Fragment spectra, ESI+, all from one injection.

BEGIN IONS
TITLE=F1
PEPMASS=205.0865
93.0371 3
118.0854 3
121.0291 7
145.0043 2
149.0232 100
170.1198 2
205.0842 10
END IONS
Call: Likely Monobutyl phthalate, CCCCOC(=O)c1ccccc1C(=O)O or a close isomer (C12H14O4, [M+H-H2O]+). Likely class: Benzene and substituted derivatives. Estimated probability 0.81. Elutes at 0.1 min.
Ranked candidates for C12H14O4 [M+H-H2O]+: Monobutyl phthalate, CCCCOC(=O)c1ccccc1C(=O)O, p=0.38; not listed, p=0.62
Assigned peaks: 121.0291: C7H5O2+; 149.0232: C8H5O3+; 205.0842: C12H13O3+ precursor

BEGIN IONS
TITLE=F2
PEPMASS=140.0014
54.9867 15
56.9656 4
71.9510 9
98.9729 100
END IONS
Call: Reads as inorganic or metal-containing ion. Estimated probability 0.80. Elutes at 0.2 min.

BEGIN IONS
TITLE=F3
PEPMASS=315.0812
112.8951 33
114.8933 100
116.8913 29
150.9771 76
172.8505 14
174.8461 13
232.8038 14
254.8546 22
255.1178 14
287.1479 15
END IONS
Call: Best ion formula, uncertain: C10H16N2NaO8+. Another ion of the same compound would help confirm this. Much of the strong signal is not assigned to this ion. Elutes at 0.4 min.

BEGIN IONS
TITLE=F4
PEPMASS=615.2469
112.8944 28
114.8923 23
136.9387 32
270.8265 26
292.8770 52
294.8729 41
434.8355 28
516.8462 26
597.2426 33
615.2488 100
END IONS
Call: Best ion formula, uncertain: C33H35N4O8+. A better scan would help confirm this. Much of the strong signal is not assigned to this ion. Elutes at 0.4 min.

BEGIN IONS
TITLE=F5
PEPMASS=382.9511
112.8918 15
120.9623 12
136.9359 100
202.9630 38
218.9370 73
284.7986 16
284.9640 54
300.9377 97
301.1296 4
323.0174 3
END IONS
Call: Reads as inorganic or metal-containing ion. Estimated probability 0.80. Elutes at 0.4 min.

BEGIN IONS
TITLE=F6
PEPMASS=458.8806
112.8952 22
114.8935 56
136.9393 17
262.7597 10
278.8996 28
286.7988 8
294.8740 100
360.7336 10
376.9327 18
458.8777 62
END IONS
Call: Reads as inorganic or metal-containing ion. Estimated probability 0.80. Elutes at 0.4 min.

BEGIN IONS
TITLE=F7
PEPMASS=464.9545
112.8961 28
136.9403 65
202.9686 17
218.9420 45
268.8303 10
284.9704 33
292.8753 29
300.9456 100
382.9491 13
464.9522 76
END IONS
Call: Reads as inorganic or metal-containing ion. Estimated probability 0.80. Elutes at 0.4 min.

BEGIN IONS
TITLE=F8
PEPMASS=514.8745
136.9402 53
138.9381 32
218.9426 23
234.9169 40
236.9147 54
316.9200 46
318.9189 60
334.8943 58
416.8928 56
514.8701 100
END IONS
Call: Reads as inorganic or metal-containing ion. Estimated probability 0.80. Elutes at 0.4 min.

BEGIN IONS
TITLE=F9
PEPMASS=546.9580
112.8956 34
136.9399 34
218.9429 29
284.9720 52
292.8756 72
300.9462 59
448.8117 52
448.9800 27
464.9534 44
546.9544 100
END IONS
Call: Reads as inorganic or metal-containing ion. Estimated probability 0.80. Elutes at 0.4 min.

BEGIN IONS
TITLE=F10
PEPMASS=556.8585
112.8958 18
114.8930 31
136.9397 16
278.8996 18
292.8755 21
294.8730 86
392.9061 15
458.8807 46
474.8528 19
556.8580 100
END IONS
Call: Reads as inorganic or metal-containing ion. Estimated probability 0.80. Elutes at 0.4 min.

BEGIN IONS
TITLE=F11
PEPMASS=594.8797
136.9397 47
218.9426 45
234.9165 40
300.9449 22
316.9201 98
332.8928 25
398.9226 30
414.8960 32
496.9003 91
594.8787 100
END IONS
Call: Reads as inorganic or metal-containing ion. Estimated probability 0.80. Elutes at 0.4 min.

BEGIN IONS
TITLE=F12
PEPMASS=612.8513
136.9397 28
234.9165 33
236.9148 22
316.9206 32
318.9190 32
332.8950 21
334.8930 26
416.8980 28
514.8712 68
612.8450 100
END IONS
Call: Reads as inorganic or metal-containing ion. Estimated probability 0.80. Elutes at 0.4 min.

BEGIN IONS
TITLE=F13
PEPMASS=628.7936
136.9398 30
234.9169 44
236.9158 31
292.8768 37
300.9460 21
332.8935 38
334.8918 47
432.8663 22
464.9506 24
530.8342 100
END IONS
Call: Reads as inorganic or metal-containing ion. Estimated probability 0.80. Elutes at 0.4 min.

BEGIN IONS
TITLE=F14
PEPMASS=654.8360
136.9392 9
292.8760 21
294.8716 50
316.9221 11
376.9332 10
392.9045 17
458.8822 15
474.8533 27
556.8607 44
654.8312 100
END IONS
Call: Reads as inorganic or metal-containing ion. Estimated probability 0.80. Elutes at 0.4 min.

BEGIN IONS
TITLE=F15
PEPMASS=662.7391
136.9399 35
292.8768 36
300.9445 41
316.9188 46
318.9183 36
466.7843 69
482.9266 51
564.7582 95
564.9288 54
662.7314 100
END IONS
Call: Reads as inorganic or metal-containing ion. Estimated probability 0.80. Elutes at 0.4 min.

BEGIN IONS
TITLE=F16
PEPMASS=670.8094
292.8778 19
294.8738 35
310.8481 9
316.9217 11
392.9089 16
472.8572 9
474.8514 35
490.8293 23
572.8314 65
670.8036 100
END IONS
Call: Reads as inorganic or metal-containing ion. Estimated probability 0.80. Elutes at 0.4 min.

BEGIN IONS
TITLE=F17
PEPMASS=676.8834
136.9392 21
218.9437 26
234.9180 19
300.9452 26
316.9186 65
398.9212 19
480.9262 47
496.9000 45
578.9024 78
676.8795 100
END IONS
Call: Reads as inorganic or metal-containing ion. Estimated probability 0.80. Elutes at 0.4 min.

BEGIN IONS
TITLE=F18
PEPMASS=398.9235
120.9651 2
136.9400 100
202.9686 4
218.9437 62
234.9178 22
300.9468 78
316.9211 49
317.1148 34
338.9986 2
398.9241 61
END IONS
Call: Reads as inorganic or metal-containing ion. Estimated probability 0.80. Elutes at 0.5 min.

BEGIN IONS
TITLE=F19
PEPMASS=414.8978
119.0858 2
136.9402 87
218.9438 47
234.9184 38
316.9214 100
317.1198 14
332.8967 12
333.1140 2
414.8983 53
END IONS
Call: Reads as inorganic or metal-containing ion. Estimated probability 0.80. Elutes at 0.5 min.

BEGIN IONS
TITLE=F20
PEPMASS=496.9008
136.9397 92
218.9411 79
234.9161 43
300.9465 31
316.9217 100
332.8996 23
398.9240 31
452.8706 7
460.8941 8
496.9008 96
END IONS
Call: Reads as inorganic or metal-containing ion. Estimated probability 0.80. Elutes at 0.5 min.

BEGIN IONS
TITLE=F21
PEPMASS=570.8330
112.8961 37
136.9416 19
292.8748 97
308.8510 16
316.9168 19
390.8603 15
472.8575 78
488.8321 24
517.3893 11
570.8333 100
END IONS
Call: Reads as inorganic or metal-containing ion. Estimated probability 0.80. Elutes at 0.5 min.

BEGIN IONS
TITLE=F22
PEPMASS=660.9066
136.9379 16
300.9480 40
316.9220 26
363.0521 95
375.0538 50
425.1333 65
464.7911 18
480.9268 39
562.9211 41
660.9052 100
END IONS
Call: Reads as inorganic or metal-containing ion. Estimated probability 0.80. Elutes at 0.5 min.

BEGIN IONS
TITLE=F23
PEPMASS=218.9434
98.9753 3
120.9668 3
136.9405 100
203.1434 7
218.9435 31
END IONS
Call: Reads as inorganic or metal-containing ion. Estimated probability 0.80. Elutes at 0.5 min.

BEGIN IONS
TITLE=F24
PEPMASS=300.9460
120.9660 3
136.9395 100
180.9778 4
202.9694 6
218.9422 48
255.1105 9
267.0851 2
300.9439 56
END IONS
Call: Reads as inorganic or metal-containing ion. Estimated probability 0.80. Elutes at 0.5 min.

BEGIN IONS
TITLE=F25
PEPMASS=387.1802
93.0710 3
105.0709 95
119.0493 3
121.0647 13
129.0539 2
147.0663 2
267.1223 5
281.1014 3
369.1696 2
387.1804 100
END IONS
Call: Best ion formula, uncertain: C22H27O6+. A better scan would help confirm this. Estimated probability 0.65. Elutes at 0.5 min.
Ranked candidates for C22H26O6 [M+H]+: Cc1ccc(C2OC3COC(c4ccc(C)cc4)OC3C(C(O)CO)O2)cc1, p=0.32; Cc1ccc(C2OCC(C(O)C(O)C3COC(c4ccc(C)cc4)O3)O2)cc1, p=0.03; not listed, p=0.65
Assigned peaks: 105.0709: C8H9+; 121.0647: C8H9O+; 267.1223: C14H19O5+; 387.1804: C22H27O6+ precursor

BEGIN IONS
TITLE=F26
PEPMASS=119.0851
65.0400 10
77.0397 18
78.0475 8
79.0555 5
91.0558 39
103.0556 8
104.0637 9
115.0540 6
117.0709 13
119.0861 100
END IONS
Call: Best ion formula, uncertain: C9H11+. May be an in-source fragment. Elutes at 0.6 min.

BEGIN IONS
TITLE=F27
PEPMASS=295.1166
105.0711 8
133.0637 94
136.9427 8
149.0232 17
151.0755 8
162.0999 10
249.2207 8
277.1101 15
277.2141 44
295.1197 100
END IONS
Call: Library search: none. No confident formula. Losses from the precursor: C6H10O5 to 133.0637. Elutes at 0.6 min.

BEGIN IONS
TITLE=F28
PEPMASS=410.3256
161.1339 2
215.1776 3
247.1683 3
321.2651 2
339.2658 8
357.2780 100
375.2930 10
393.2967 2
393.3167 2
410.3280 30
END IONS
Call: Best ion formula, uncertain: C24H44NO4+. This spectrum alone may not be enough to confirm it. Estimated probability 0.73. Elutes at 0.6 min.
Assigned peaks: 357.2780: C24H37O2+; 410.3280: C24H44NO4+ precursor

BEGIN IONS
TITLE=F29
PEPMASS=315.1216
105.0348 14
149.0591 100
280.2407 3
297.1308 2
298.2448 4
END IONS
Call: Likely Diethylene glycol dibenzoate, O=C(OCCOCCOC(=O)c1ccccc1)c1ccccc1 (C18H18O5, [M+H]+). Likely class: Benzene and substituted derivatives. A better scan would help confirm this. Estimated probability 0.82. Elutes at 0.7 min.
Ranked candidates for C18H18O5 [M+H]+: Diethylene glycol dibenzoate, O=C(OCCOCCOC(=O)c1ccccc1)c1ccccc1, p=0.82; not listed, p=0.18
Assigned peaks: 149.0591: C9H9O2+ (*CCOC(=O)c1ccccc1)

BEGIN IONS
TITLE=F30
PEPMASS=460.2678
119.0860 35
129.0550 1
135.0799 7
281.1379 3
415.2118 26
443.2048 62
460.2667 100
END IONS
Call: Best ion formula, uncertain: C26H38NO6+. Estimated probability 0.59. Elutes at 0.8 min.
Assigned peaks: 119.0860: C9H11+; 135.0799: C9H11O+; 281.1379: C15H21O5+; 415.2118: C24H31O6+; 460.2667: C26H38NO6+ precursor

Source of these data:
Organism or sample type: Homo sapiens
Neuropathy: no neuropathy
Material: plasma
Clinical group: Normoglycemic
Method: reversed-phase LC-MS QTOF positive mode
Project: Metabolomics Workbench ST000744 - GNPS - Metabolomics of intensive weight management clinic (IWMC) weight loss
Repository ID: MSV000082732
